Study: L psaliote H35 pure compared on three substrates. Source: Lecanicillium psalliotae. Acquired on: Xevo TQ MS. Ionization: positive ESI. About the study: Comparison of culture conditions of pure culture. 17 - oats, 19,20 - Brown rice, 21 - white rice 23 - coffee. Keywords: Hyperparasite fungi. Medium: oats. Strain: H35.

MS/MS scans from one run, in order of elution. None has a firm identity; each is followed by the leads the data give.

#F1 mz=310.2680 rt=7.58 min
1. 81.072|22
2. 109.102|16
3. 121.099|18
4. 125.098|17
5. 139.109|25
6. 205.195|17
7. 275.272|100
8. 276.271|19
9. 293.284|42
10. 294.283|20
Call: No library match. No confident formula. Small ions: 109.102 C8H13+.

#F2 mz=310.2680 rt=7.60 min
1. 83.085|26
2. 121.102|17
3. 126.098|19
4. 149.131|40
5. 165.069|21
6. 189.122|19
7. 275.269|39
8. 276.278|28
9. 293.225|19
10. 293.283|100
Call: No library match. No confident formula.

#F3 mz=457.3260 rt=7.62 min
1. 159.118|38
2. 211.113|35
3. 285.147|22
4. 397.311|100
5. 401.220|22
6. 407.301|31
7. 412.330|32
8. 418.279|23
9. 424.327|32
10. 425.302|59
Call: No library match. No confident formula. Small ions: 159.118 C12H15+.

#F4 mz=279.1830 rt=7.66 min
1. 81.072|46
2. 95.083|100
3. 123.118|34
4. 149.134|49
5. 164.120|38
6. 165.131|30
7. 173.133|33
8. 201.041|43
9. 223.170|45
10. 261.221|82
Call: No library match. No confident formula. Small ions: 173.133 C13H17+, 123.118 C9H15+.

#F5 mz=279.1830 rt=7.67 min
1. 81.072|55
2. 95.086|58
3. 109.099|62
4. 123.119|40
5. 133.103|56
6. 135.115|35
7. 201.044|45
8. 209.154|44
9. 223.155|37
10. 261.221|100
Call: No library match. No confident formula. Small ions: 95.086 C7H11+.

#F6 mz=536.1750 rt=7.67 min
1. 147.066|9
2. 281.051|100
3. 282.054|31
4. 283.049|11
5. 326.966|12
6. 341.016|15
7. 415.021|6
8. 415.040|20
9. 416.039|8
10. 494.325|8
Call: Likely siloxane background ion. Confidence 0.95.

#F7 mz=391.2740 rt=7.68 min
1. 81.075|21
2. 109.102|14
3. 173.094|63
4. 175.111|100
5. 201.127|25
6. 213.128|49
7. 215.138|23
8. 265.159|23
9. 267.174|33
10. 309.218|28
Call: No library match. No confident formula.

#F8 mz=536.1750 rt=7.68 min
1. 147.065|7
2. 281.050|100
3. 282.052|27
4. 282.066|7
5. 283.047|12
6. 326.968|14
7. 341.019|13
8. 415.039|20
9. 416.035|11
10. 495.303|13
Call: Likely siloxane background ion. This scan alone may not settle the call. Confidence 0.93.

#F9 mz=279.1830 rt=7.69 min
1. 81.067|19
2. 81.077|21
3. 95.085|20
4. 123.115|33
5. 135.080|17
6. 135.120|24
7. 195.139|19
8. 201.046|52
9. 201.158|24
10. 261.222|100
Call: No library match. No confident formula.

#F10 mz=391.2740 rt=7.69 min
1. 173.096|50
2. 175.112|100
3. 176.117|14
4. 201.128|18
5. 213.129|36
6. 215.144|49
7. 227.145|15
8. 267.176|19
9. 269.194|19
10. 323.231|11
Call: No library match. Formula candidates: C18H39N4O3S+ 0.18.

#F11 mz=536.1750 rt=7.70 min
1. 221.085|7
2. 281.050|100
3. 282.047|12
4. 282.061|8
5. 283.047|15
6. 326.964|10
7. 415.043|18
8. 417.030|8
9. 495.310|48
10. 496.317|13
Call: Likely siloxane background ion. Confidence 0.95.

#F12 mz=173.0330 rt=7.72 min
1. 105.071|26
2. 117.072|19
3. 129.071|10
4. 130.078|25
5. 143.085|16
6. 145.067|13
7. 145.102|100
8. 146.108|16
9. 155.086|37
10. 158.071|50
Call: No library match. No confident formula.

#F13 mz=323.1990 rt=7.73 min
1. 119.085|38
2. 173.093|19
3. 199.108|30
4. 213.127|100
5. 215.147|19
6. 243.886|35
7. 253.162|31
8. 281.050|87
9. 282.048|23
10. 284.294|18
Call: Ion formula probably C20H28NaO2+.

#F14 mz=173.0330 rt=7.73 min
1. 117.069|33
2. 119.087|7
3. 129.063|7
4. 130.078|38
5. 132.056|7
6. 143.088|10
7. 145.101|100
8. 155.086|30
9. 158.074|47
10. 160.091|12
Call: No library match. No confident formula.

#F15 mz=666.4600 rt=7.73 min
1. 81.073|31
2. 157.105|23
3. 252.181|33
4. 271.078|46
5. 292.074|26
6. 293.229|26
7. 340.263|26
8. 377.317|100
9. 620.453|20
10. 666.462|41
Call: Ion formula probably C37H64NO9+.

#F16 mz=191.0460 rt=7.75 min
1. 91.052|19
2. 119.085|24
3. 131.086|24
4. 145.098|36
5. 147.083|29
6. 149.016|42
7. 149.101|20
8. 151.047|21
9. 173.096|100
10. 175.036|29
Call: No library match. No confident formula.

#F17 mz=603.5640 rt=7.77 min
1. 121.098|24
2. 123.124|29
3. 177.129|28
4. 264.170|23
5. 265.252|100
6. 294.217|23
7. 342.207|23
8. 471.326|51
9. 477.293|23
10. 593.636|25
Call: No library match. No confident formula. Small ions: 121.098 C4H13N2O2+.

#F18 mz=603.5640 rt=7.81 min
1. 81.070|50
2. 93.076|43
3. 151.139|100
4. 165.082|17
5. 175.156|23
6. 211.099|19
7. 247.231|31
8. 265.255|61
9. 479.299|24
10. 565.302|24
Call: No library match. No confident formula. Small ions: 81.070 C6H9+.

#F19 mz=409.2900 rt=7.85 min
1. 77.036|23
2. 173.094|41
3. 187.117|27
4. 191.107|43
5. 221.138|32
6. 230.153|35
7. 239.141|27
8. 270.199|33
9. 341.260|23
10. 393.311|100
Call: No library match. No confident formula.

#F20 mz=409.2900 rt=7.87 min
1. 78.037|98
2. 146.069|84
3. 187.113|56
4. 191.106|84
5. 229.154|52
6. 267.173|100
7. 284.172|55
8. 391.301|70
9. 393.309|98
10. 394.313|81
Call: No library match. No confident formula.

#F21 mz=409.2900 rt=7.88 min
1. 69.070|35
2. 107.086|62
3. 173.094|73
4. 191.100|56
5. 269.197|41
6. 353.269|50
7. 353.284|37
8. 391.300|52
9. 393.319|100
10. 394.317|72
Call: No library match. No confident formula. Small ions: 107.086 C8H11+, 69.070 C5H9+.

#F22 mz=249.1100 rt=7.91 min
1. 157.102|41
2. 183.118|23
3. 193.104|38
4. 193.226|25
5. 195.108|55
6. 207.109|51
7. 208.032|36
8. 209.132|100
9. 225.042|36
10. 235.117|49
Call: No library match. No confident formula.

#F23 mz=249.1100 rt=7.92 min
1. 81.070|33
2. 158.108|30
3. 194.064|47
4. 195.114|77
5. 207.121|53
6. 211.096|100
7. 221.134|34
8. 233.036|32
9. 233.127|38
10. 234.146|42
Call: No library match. No confident formula. Small ions: 81.070 C6H9+.

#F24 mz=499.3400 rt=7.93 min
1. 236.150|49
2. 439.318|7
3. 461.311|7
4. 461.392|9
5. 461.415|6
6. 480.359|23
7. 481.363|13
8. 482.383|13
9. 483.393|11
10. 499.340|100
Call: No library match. No confident formula. Precursor loses C2H4O2 to 439.318.

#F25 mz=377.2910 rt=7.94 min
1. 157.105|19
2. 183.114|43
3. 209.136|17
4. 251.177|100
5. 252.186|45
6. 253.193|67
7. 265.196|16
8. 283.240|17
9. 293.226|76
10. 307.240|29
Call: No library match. No confident formula.

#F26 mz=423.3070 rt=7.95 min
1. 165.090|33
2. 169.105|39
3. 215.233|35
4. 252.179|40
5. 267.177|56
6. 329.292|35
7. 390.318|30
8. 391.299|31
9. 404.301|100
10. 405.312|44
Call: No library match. No confident formula.

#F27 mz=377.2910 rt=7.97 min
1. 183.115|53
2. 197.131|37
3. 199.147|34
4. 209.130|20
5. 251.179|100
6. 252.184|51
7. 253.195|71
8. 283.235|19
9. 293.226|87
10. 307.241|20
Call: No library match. No confident formula.

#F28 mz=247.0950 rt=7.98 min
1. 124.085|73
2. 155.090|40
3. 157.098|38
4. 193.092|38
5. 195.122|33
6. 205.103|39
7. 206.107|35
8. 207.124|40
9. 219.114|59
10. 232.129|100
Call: Ion formula probably C12H16NaO4+.

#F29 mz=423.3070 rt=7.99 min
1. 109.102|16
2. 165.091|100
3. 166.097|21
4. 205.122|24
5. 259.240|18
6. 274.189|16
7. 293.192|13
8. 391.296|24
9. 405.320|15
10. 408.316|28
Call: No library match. No confident formula.

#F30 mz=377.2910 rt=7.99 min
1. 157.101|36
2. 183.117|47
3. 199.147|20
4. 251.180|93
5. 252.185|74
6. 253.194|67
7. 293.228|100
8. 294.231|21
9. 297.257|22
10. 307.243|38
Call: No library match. No confident formula. Small ions: 157.101 C12H13+.

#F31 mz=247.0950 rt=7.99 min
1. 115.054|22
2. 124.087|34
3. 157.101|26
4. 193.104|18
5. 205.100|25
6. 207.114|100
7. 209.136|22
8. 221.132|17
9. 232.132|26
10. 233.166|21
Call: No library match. No confident formula. Small ions: 157.101 C12H13+, 124.087 C6H10N3+, 115.054 C9H7+.

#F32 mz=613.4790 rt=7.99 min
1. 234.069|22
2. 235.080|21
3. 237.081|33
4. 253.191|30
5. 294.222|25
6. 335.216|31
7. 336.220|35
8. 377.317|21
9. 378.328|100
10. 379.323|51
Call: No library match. No confident formula.

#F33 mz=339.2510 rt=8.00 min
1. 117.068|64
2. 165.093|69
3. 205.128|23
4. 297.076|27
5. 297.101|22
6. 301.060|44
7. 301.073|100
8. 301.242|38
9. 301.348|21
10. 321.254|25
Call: Ion formula probably C18H36NaO4+. The call may need more than this one scan. Some main peaks are unassigned, so the spectrum may be mixed.

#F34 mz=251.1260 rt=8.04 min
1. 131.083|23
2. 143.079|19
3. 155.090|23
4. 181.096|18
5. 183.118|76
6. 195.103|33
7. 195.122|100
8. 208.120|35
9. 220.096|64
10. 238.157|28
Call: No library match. No confident formula. Precursor loses HNCO to 208.120.
